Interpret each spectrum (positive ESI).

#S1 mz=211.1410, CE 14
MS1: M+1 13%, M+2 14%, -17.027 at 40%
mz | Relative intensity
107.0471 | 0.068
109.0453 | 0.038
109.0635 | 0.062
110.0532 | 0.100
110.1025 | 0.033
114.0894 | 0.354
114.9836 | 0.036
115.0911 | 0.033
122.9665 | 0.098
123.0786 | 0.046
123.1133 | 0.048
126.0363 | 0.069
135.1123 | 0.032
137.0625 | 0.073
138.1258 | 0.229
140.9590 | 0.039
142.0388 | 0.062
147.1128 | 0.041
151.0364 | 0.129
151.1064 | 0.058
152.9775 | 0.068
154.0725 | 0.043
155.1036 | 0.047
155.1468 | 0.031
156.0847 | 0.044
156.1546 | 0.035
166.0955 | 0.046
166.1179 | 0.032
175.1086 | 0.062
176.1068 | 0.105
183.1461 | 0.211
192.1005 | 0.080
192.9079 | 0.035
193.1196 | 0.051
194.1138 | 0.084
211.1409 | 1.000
Losses from the precursor: NH3 to 194.1138, CO to 183.1461. Fragments with one fitting formula: 166.0955 C8H12N3O+, 138.1258 C9H16N+. Formula: undetermined. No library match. It comes off at 265 s.

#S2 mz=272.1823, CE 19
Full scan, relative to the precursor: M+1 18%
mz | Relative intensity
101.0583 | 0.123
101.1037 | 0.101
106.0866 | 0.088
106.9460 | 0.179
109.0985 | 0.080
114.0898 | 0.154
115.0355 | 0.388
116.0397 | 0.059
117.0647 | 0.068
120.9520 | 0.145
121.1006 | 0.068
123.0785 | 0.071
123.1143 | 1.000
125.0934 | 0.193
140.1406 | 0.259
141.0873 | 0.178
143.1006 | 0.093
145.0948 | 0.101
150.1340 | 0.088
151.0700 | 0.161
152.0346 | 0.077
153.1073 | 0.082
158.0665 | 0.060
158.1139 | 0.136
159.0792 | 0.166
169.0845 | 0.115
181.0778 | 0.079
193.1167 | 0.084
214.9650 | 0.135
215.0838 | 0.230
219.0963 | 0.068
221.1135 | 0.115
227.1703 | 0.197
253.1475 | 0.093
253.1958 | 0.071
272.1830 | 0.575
Tentative composition C14H26NO4+. This scan alone may not settle the call. Much of the strong signal is not assigned to this ion. It comes off at 265 s.

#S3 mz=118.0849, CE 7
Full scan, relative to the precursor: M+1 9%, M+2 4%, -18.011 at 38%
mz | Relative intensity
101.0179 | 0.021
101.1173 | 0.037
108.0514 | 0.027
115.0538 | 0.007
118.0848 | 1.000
Tentative composition C5H12NO2+. It comes off at 267 s.

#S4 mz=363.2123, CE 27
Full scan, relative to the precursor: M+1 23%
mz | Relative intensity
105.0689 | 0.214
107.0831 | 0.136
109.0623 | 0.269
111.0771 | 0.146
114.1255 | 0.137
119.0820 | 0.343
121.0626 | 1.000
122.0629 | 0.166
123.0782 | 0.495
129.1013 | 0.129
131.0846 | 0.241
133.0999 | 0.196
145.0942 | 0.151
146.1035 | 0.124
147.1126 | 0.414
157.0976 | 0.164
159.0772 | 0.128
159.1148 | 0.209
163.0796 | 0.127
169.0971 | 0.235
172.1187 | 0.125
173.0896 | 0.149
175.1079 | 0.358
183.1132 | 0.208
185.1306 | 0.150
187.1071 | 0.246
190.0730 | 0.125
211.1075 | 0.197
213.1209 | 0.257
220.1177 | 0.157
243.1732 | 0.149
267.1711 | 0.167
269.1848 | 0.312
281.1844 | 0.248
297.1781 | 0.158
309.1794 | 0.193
Losses from the precursor: 3 H2O to 309.1794. Fragments with one fitting formula: 159.1148 C12H15+, 133.0999 C10H13+, 131.0846 C10H11+, 129.1013 C6H13N2O+, 105.0689 C8H9+. Formula: undetermined. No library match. It comes off at 267 s.

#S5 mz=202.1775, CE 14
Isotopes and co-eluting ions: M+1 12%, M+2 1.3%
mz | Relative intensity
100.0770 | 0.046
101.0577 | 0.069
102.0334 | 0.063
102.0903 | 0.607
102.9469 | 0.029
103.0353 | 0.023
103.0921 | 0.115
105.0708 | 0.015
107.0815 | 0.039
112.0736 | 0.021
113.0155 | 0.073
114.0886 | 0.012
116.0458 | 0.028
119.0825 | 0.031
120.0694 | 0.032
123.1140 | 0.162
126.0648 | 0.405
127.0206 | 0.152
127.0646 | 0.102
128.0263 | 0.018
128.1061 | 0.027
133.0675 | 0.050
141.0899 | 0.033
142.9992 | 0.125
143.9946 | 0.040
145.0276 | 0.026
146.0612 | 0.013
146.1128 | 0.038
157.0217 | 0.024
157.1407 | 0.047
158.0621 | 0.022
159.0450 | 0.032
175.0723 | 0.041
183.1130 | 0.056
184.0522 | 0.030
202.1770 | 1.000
The ion is C11H24NO2+. This scan alone may not settle the call. It comes off at 268 s.

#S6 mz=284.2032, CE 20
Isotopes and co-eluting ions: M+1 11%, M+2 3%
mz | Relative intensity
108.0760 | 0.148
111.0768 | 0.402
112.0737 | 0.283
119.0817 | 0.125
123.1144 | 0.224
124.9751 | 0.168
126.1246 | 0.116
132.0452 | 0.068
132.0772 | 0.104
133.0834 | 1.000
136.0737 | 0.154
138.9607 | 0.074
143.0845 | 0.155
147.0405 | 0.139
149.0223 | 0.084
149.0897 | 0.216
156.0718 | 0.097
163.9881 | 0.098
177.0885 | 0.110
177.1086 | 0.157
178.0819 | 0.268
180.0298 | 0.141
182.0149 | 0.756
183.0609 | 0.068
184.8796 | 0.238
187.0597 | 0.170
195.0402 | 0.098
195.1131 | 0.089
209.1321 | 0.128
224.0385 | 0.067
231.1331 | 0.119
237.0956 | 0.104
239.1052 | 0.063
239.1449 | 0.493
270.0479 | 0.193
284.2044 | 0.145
Losses from the precursor: C2H7N to 239.1449. Formula: undetermined. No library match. It comes off at 268 s.

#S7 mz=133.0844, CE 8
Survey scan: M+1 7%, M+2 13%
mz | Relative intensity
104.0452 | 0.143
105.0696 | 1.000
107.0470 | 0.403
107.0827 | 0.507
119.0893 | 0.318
The ion is C6H13O3+. May be an in-source fragment. It comes off at 268 s.

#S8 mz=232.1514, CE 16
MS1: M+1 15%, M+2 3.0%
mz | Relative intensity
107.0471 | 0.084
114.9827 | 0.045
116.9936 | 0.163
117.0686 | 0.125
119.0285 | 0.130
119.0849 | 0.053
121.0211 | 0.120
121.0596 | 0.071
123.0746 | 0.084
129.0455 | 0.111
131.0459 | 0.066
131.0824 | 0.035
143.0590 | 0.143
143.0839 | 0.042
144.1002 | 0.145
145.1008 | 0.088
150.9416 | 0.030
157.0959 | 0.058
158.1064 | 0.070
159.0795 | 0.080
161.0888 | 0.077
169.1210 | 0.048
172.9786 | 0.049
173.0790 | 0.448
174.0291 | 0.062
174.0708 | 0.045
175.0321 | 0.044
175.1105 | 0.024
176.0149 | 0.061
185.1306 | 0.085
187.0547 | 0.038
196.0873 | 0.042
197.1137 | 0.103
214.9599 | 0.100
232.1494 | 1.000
Losses from the precursor: H2O + NH3 to 197.1137, C3H9N to 173.0790. Formula: undetermined. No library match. It comes off at 271 s.

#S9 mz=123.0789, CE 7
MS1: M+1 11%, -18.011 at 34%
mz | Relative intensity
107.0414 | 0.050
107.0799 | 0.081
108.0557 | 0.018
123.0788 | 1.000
The ion is C8H11O+. This scan alone may not settle the call. It comes off at 272 s.

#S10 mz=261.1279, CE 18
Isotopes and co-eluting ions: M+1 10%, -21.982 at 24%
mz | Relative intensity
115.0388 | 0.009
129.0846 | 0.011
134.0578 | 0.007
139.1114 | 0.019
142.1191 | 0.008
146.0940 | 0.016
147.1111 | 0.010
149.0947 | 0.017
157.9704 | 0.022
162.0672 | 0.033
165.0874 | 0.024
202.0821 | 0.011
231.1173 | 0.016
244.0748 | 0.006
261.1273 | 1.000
Losses from the precursor: CH2O to 231.1173. Fragments with one fitting formula: 139.1114 C9H15O+, 115.0388 C5H7O3+. Formula: undetermined. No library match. It comes off at 276 s.

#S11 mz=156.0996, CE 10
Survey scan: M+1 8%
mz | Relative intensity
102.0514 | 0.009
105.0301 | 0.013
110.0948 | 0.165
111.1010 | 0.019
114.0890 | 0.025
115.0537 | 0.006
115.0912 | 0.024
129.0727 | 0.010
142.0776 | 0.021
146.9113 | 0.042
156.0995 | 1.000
Losses from the precursor: C2H2O to 114.0890, CH2O2 to 110.0948. Fragments with one fitting formula: 110.0948 C7H12N+. Formula: undetermined. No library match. It comes off at 276 s.

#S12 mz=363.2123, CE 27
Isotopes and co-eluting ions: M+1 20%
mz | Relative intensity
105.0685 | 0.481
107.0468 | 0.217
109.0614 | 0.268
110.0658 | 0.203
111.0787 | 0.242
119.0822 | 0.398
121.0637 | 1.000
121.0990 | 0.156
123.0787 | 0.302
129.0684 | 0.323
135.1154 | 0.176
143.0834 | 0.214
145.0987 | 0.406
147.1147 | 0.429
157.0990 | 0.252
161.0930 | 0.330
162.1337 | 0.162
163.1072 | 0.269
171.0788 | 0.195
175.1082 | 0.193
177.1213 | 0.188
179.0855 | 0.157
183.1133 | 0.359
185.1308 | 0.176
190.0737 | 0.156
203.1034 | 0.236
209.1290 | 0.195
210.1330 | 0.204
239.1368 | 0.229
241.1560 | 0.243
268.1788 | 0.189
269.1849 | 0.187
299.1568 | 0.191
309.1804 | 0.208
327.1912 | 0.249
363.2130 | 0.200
The ion is C21H31O5+. This scan alone may not settle the call. Much of the strong signal is not assigned to this ion. It comes off at 276 s.

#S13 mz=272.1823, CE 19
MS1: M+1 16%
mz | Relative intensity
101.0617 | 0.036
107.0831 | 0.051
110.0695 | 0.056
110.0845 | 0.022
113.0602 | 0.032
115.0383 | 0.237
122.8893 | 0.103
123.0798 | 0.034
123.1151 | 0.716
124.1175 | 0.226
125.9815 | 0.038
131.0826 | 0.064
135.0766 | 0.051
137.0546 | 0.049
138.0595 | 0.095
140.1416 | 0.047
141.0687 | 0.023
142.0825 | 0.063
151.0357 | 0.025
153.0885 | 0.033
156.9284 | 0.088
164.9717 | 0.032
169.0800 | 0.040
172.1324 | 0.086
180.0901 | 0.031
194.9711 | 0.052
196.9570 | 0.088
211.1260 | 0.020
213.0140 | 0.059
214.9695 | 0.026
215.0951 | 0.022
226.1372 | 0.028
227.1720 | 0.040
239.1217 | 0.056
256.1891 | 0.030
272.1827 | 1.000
Tentative composition C14H26NO4+. This scan alone may not settle the call. It comes off at 276 s.
Peaks: 272.1827: C14H26NO4+ precursor; 172.1324: C9H18NO2+ (loss of C5H8O2); 140.1416: C9H18N+ (loss of C5H8O4); 123.1151: C9H15+ (loss of C5H11NO4); 123.0798: C8H11O+ (loss of C6H15NO3); 115.0383: C5H7O3+ (loss of C9H19NO)

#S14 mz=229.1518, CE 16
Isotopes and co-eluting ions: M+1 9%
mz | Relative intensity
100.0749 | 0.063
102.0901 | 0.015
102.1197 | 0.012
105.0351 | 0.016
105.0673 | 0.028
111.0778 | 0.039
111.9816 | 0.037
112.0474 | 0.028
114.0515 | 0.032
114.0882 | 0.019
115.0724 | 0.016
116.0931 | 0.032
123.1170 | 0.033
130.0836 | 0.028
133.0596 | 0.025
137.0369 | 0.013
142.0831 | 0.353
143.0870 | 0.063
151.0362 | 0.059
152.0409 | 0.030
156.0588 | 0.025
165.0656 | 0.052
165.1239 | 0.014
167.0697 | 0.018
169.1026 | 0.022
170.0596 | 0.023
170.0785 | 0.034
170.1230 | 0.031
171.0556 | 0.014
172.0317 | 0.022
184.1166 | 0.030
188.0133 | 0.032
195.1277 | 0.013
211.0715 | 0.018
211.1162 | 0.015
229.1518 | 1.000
The ion is C11H21N2O3+. This scan alone may not settle the call. It comes off at 279 s.

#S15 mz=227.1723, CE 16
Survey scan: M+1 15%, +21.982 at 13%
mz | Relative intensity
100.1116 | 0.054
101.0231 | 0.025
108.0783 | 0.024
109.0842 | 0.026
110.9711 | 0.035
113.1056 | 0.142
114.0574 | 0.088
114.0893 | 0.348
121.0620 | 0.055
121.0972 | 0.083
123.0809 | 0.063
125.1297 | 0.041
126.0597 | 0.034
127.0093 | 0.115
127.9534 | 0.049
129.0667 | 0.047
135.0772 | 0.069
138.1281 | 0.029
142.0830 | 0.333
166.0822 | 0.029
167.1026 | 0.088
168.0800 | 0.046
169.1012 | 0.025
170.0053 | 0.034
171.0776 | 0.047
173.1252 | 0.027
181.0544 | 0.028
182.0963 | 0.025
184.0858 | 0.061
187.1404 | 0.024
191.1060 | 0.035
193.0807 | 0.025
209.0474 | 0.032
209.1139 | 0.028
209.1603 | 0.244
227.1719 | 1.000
Possibly a dimer of the ion at 114.0893. Fragments with one fitting formula: 113.1056 C6H13N2+, 100.1116 C6H14N+. Formula: undetermined. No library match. It comes off at 280 s.

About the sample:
Species: Homo sapiens
Instrument: Agilent 6550 QTOF
Method: RPLC positive mode
Material: follicular fluid
Sample metadata: sample source: Follicular fluid; fertility status: Control
Data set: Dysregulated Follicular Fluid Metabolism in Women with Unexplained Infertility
